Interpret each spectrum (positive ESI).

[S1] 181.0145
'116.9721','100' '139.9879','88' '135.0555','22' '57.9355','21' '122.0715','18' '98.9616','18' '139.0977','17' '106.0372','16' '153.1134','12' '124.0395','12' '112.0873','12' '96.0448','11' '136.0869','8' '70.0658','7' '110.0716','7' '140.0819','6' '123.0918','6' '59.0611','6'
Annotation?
Likely inorganic or metal-containing ion. It comes off at 724 s.

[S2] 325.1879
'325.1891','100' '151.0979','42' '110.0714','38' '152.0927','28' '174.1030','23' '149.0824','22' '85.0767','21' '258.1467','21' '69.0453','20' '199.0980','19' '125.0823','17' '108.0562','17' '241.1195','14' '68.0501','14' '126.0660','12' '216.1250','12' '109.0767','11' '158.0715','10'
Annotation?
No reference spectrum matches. No confident formula. Low-mass fragments fit 149.0824 C7H9N4+, 126.0660 C5H8N3O+, 125.0823 C5H9N4+, 110.0714 C5H8N3+, 109.0767 C6H9N2+, 85.0767 C4H9N2+, 69.0453 C3H5N2+, 68.0501 C4H6N+. Possible markers: 110.0714 (histidine immonium). It comes off at 725 s.

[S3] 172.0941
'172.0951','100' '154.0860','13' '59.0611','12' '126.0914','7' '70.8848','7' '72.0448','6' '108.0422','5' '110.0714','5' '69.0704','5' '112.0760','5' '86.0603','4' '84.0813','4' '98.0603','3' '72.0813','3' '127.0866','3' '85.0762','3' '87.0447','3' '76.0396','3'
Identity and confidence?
Best ion formula, uncertain: C6H15NNaO3+. Another ion of the same compound would help confirm this. It comes off at 722 s.

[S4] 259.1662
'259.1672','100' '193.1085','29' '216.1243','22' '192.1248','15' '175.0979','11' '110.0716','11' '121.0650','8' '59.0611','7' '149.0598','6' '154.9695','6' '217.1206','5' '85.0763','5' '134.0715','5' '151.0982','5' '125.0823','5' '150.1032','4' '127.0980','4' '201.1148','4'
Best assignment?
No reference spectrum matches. No confident formula. Mass differences fit C3H6 to 217.1206. Low-mass fragments fit 134.0715 C7H8N3+, 127.0980 C5H11N4+, 125.0823 C5H9N4+, 121.0650 C8H9O+, 85.0763 C4H9N2+, 59.0611 C2H7N2+. It comes off at 725 s.

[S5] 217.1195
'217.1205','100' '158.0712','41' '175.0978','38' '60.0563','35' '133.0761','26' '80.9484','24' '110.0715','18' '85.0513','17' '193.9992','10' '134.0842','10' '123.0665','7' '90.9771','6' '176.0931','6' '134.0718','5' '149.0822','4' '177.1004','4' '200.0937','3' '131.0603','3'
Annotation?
Ion C10H13N6+, likely [M+H]+ of C10H12N6; structure open. This scan alone may not settle the call. It comes off at 724 s.
Peak assignments: 110.0715 C5H8N3+ (C5H5N3 lost); 123.0665 C5H7N4+ (C5H6N2 lost); 131.0603 C8H7N2+ (C2H6N4 lost); 133.0761 C8H9N2+ (C2H4N4 lost); 134.0718 C7H8N3+ (C3H5N3 lost); 134.0842 C8H10N2+•; 149.0822 C7H9N4+ (C3H4N2 lost); 158.0712 C9H8N3+ (CH5N3 lost); 175.0978 C9H11N4+ (CH2N2 lost); 176.0931 C8H10N5+ (C2H3N lost); 200.0937 C10H10N5+ (NH3 lost); 217.1205 C10H13N6+ precursor

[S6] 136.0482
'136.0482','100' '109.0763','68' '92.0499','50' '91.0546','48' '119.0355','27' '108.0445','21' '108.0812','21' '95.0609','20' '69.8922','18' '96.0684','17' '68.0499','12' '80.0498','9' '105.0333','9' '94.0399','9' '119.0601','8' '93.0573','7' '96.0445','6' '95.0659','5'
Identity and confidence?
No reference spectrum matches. No confident formula. Low-mass fragments fit 94.0399 C4H4N3+, 68.0499 C4H6N+. It comes off at 723 s.

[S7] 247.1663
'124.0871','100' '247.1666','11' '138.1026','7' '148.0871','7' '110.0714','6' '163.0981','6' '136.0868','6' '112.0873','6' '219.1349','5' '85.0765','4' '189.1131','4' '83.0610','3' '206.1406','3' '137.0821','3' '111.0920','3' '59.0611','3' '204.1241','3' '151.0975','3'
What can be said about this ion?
Best ion formula, uncertain: C12H19N6+. It comes off at 724 s.
Peak assignments: 85.0765 C4H9N2+ (C8H10N4 lost); 110.0714 C5H8N3+ (C7H11N3 lost); 112.0873 C5H10N3+ (C7H9N3 lost); 124.0871 C6H10N3+ (C6H9N3 lost); 136.0868 C7H10N3+ (C5H9N3 lost); 138.1026 C7H12N3+ (C5H7N3 lost); 148.0871 C8H10N3+ (C4H9N3 lost); 163.0981 C8H11N4+ (C4H8N2 lost); 219.1349 C10H15N6+ (C2H4 lost); 247.1666 C12H19N6+ precursor

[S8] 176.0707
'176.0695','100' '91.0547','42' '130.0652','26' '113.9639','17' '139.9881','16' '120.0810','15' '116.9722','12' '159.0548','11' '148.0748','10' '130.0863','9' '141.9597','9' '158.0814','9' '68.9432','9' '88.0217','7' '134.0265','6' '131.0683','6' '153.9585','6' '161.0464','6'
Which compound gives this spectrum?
Ion C10H10NO2+, likely [M+H]+ of C10H9NO2; structure open. It comes off at 727 s.

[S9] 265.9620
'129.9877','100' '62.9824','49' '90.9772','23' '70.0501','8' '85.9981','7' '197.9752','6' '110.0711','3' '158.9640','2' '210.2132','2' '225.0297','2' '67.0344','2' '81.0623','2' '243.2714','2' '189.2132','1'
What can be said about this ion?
Likely inorganic or metal-containing ion. It comes off at 725 s.

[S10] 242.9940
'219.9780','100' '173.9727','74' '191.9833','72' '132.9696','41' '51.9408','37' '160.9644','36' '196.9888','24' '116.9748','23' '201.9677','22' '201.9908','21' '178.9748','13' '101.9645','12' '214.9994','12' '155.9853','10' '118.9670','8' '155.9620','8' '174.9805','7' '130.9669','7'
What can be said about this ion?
Likely inorganic or metal-containing ion. It comes off at 726 s.

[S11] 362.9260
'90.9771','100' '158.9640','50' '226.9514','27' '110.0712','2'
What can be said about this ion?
Likely inorganic or metal-containing ion. It comes off at 723 s.

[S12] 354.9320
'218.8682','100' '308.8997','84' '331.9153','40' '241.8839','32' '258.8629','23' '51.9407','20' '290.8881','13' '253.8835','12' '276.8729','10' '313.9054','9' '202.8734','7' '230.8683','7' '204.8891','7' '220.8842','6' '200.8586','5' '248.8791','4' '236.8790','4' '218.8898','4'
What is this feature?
Likely inorganic or metal-containing ion. It comes off at 725 s.

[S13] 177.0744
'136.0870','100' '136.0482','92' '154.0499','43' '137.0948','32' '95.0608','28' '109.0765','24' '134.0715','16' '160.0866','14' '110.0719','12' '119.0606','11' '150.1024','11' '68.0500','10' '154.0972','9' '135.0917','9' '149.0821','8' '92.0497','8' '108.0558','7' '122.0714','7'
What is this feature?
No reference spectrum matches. No confident formula. Low-mass fragments fit 122.0714 C6H8N3+, 109.0765 C6H9N2+, 108.0558 C5H6N3+, 95.0608 C5H7N2+, 68.0500 C4H6N+. It comes off at 724 s.

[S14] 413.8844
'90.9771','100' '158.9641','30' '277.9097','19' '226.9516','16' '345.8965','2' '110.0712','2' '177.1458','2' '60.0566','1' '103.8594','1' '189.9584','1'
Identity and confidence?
Likely inorganic or metal-containing ion. It comes off at 725 s.

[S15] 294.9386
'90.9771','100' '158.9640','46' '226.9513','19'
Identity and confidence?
Likely inorganic or metal-containing ion. It comes off at 725 s.

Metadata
Mass spectrometer: Q Exactive Plus
Method: positive mode, Q Exactive Plus
Run type: standard
Material: carnitine standard
Dataset: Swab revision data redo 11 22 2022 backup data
